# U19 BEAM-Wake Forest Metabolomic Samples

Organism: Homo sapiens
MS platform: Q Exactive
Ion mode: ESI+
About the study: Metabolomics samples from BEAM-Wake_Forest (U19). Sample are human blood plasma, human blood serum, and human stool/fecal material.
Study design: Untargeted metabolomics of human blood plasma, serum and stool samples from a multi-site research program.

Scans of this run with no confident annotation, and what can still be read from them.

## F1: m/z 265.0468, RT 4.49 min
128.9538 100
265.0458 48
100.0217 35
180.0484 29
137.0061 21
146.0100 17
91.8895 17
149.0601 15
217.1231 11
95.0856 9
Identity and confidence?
Small ions: 95.0856 C7H11+. No confident formula. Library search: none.

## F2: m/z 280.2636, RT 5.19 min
95.0856 100 C7H11+
81.0701 82 C6H9+
69.0702 67 C5H9+
109.1014 56 C8H13+
245.2267 54 C18H29+ (loss of H2O + NH3)
67.0546 51 C5H7+
83.0857 49 C6H11+
263.2372 47 C18H31O+ (loss of NH3)
97.1013 36 C7H13+
57.0704 32 C4H9+
Best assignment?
Composition C18H34NO+; not identified further. Likely class: Fatty Acyls. Confidence 1.00.

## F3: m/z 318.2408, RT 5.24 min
318.2406 100 C18H33NNaO2+ (precursor)
91.8873 3
95.0857 2 C7H11+
90.9766 2
64.9778 2
99.0440 2 C5H7O2+
123.0809 2 C8H11O+
91.8900 2
97.0648 2 C6H9O+
81.0699 2 C6H9+
Annotation?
Composition C18H33NNaO2+; not identified further. This ion alone may not settle the call. Confidence 0.97.

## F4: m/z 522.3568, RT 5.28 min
184.0738 100 C5H15NO4P+
89.0598 28
59.0496 19 C3H7O+
167.9801 16
133.0866 15
463.2196 14
91.8884 9
185.0778 9
90.9769 9
72.0448 7 C3H6NO+
Which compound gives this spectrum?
Best ion formula, uncertain: C26H53NO7P+. Confidence 0.83.

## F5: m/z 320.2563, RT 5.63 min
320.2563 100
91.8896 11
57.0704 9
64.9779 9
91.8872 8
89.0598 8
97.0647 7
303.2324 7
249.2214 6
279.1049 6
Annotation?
Best ion formula, uncertain: C18H35NNaO2+. This ion alone may not settle the call.

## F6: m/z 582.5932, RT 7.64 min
282.2791 100 C18H36NO+
281.2950 39 C18H37N2+
299.3065 26 C18H39N2O+
537.5364 13 C34H69N2O2+ (loss of C2H7N)
283.2828 13
113.0600 8 C6H9O2+
159.0654 7
300.3091 6
101.9147 6
434.5092 6
Which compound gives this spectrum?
[M+NH4]+ of C36H72N2O2; a weak lead is N-[2-(hexadecanoylamino)ethyl]octadecanamide, CCCCCCCCCCCCCCCCCC(=O)NCCNC(=O)CCCCCCCCCCCCCCC or something close to it. Confidence 0.70.
Possible structures for C36H72N2O2 [M+NH4]+ (probability): 0.70 N-[2-(hexadecanoylamino)ethyl]octadecanamide, CCCCCCCCCCCCCCCCCC(=O)NCCNC(=O)CCCCCCCCCCCCCCC; 0.30 not listed
